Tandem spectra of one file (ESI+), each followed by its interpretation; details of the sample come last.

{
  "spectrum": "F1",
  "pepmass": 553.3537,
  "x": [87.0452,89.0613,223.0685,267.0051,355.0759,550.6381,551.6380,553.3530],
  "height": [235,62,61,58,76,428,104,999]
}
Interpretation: Small ions: 89.0613 C4H9O2+, 87.0452 C4H7O2+. No confident formula. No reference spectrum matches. RT = 527 s

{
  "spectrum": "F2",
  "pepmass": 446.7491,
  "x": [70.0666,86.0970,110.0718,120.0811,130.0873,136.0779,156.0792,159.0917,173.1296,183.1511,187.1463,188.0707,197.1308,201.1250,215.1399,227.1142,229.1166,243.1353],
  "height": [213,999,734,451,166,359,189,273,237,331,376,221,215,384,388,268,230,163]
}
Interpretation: Small ions: 86.0970 C5H12N+, 70.0666 C4H8N+. Commonly read as 86.0970 (leucine or isoleucine immonium), 70.0666 (proline immonium), though other structures fit. No confident formula. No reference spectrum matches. RT = 221 s

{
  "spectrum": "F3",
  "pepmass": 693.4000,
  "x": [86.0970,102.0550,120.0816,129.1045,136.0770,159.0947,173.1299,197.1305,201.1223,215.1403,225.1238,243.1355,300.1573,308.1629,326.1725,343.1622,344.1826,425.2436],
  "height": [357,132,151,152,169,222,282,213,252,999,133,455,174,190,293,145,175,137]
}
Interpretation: Small ions: 129.1045 C6H13N2O+, 120.0816 C8H10N+, 102.0550 C4H8NO2+, 86.0970 C5H12N+. Commonly read as 120.0816 (phenylalanine immonium), 86.0970 (leucine or isoleucine immonium), though other structures fit. No confident formula. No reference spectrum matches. RT = 257 s

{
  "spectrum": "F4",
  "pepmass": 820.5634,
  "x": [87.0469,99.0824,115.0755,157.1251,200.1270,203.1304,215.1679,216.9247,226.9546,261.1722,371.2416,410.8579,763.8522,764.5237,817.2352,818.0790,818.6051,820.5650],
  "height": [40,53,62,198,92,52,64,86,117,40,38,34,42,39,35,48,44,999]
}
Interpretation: Small ions: 99.0824 C6H11O+. No confident formula. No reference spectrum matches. RT = 660 s

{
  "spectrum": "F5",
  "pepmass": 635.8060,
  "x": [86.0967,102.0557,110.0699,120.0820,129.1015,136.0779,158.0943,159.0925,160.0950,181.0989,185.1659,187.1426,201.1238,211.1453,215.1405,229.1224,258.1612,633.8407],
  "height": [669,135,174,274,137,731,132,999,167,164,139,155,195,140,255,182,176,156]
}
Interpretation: Small ions: 120.0820 C8H10N+, 102.0557 C4H8NO2+, 86.0967 C5H12N+. Commonly read as 120.0820 (phenylalanine immonium), 86.0967 (leucine or isoleucine immonium), though other structures fit. No confident formula. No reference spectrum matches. RT = 248 s

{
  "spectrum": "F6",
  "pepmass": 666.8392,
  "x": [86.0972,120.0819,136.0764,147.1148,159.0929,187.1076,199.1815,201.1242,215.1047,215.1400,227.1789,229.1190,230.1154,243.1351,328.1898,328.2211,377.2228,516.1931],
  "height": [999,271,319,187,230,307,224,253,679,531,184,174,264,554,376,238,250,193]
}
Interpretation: Small ions: 120.0819 C8H10N+, 86.0972 C5H12N+. Commonly read as 120.0819 (phenylalanine immonium), 86.0972 (leucine or isoleucine immonium), though other structures fit. No confident formula. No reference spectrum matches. RT = 231 s

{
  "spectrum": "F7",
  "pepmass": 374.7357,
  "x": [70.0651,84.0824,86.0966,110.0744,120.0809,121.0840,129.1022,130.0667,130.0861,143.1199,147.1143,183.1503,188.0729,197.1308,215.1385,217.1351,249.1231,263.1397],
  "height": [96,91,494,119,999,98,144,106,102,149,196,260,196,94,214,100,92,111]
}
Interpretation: Small ions: 143.1199 C7H15N2O+, 130.0667 C9H8N+, 86.0966 C5H12N+, 84.0824 C5H10N+, 70.0651 C4H8N+. Commonly read as 86.0966 (leucine or isoleucine immonium), though other structures fit. No confident formula. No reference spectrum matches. RT = 219 s

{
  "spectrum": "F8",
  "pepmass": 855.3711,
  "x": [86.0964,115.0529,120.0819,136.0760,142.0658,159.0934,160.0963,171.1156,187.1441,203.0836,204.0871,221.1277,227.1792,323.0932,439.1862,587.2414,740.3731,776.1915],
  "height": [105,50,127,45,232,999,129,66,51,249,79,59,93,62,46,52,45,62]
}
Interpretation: Small ions: 120.0819 C8H10N+, 86.0964 C5H12N+. No confident formula. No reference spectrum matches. RT = 270 s

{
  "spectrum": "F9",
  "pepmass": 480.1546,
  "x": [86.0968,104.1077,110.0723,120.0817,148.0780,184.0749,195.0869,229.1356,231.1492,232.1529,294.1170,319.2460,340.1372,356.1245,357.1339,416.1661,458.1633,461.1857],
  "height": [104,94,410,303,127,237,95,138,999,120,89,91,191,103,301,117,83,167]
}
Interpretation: Small ions: 120.0817 C8H10N+, 104.1077 C5H14NO+, 86.0968 C5H12N+. Commonly read as 120.0817 (phenylalanine immonium), though other structures fit. No confident formula. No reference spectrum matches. RT = 284 s

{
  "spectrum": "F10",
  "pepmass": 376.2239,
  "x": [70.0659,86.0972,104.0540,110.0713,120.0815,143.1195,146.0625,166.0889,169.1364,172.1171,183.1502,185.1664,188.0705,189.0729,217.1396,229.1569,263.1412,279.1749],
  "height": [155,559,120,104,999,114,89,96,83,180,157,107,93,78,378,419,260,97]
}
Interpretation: Small ions: 120.0815 C8H10N+, 86.0972 C5H12N+, 70.0659 C4H8N+. Commonly read as 120.0815 (phenylalanine immonium), 86.0972 (leucine or isoleucine immonium), 70.0659 (proline immonium), though other structures fit. No confident formula. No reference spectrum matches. RT = 225 s

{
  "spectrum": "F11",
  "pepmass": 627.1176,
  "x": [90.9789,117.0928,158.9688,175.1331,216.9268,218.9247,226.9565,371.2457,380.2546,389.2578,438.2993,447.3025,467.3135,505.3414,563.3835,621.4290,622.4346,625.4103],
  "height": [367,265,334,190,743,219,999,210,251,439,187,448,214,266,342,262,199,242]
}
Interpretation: Small ions: 117.0928 C6H13O2+. No confident formula. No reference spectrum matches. RT = 657 s

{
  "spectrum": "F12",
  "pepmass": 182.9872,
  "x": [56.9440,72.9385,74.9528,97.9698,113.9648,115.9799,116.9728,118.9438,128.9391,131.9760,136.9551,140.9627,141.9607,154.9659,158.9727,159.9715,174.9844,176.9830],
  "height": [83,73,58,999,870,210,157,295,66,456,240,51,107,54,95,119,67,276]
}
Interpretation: Reads as inorganic or metal-containing ion. (p = 0.80). RT = 752 s

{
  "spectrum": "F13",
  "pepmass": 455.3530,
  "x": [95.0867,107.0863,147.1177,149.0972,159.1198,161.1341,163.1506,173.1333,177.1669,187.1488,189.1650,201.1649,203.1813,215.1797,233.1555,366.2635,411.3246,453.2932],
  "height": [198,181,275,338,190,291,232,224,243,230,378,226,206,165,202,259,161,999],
  "ann": ["C7H11+","C8H11+","C11H15+","C10H13O+","","C12H17+","C12H19+","C13H17+","","C14H19+","C14H21+","C15H21+","C15H23+","C16H23+","C15H21O2+","","",""]
}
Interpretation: Composition C30H47O3+; not identified further. (p = 1.00). RT = 409 s

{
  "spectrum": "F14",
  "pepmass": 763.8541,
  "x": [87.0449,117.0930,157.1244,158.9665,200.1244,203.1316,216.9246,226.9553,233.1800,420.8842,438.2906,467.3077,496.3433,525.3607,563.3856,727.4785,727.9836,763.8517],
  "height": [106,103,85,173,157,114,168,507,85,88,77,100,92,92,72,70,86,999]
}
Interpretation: Small ions: 157.1244 C9H17O2+, 117.0930 C6H13O2+, 87.0449 C4H7O2+. No confident formula. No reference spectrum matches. RT = 680 s

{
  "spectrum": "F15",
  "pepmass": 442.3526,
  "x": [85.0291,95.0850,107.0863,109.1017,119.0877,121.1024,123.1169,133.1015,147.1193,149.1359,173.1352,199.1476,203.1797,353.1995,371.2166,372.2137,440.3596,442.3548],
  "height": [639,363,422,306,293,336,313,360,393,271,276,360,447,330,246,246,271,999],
  "ann": ["C4H5O2+","C7H11+","C8H11+","C8H13+","C9H11+","C9H13+","C9H15+","C10H13+","","","","","C15H23+","","","","","precursor"]
}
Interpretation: Composition C25H48NO5+; not identified further. A better scan would help confirm this. (p = 0.93). RT = 348 s

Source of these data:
Sample origin: Mus musculus
Instrument: maXis
Study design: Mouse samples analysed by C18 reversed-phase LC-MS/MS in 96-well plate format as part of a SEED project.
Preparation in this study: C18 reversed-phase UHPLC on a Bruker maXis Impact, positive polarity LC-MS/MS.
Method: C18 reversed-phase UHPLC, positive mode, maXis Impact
Project: SEED - select analysis files
MassIVE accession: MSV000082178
